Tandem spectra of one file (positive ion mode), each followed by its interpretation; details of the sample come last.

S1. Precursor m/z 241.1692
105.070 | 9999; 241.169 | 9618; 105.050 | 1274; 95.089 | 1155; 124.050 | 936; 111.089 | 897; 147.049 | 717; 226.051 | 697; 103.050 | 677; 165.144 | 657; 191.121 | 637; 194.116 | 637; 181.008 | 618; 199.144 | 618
Ion formula probably C16H21N2+. Estimated probability 0.61. RT 0.9 min.
Peak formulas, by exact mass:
  241.169: C16H21N2+ (precursor)
  105.070: C8H9+ loss of C8H12N2

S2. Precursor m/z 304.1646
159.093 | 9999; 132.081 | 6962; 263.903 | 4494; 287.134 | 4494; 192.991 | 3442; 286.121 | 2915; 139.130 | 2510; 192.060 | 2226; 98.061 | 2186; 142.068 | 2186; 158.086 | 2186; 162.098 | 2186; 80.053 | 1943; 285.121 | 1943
Not annotated. RT 1.1 min.

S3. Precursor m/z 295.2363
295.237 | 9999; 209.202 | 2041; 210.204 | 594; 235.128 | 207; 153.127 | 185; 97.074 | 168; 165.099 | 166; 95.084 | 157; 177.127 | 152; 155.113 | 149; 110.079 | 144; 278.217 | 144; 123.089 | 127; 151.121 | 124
Fragments with one fitting formula: 151.121 C9H15N2+, 95.084 C7H11+. RT 3.1 min.

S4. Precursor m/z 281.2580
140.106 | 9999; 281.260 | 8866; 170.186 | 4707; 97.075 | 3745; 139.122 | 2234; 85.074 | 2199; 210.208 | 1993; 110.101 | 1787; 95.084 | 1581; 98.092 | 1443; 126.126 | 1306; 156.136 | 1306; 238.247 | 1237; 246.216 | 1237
Fragments with one fitting formula: 140.106 C8H14NO+, 139.122 C8H15N2+, 97.075 C5H9N2+, 95.084 C7H11+. RT 3.5 min.

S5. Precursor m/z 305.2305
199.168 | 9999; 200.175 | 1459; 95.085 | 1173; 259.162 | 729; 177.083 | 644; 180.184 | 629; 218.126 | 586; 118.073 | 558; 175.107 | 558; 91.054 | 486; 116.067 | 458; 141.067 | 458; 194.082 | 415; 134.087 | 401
Likely formula C16H32O5 ([M+H]+, ion C16H33O5+). This scan alone may not settle the call. Estimated probability 0.70. RT 3.9 min.
Peak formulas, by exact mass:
  199.168: C12H23O2+ loss of C4H10O3
  95.085: C7H11+
  91.054: C7H7+
Possible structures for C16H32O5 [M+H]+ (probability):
  2-[2-(2-hydroxyethoxy)ethoxy]ethyl decanoate, CCCCCCCCCC(=O)OCCOCCOCCO, p=0.32
  not listed, p=0.68

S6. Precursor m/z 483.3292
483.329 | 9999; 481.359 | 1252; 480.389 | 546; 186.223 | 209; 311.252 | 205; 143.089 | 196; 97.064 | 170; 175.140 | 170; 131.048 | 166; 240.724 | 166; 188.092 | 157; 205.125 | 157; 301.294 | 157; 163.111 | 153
Fragments with one fitting formula: 163.111 C11H15O+, 97.064 C6H9O+. RT 6.6 min.

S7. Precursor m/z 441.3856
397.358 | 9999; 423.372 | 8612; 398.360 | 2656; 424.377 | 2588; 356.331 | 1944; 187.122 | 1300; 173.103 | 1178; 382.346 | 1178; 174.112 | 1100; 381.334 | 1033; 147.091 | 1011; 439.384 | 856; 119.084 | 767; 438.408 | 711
Ranked ion formulas (unconfirmed): C26H53N2OS+ (score 0.68, explains 42%). If right, neutral C26H52N2OS, [M+H]+. If C26H53N2OS+: peaks explained: 423.372 C26H51N2S+, 397.358 C24H49N2S+, 356.331 C22H46NS+, 119.084 C9H11+. Neutral losses: H2O to 423.372. RT 8.0 min.

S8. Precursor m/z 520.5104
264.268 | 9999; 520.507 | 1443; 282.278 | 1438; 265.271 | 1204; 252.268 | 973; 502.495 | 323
Probably Cer 34:1;O2, C34H67NO3, as [M+H-H2O]+. Estimated probability 0.75. RT 8.9 min.
Peak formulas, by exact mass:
  520.507: C34H66NO2+ (precursor)
  264.268: C18H34N+

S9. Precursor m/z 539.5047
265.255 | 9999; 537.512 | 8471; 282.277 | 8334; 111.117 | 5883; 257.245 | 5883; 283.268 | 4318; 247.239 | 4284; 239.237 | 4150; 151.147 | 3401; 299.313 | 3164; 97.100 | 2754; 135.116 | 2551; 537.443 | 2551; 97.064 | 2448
The ion is C34H67O4+. This scan alone may not settle the call. Some main peaks are unassigned, so the spectrum may be mixed. RT 10.0 min.

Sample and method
Source: Homo sapiens
Instrument: maXis
Material: feces (swab extract)
Extract: 90% ethanol
Dataset: AMG 500 09202016
Repository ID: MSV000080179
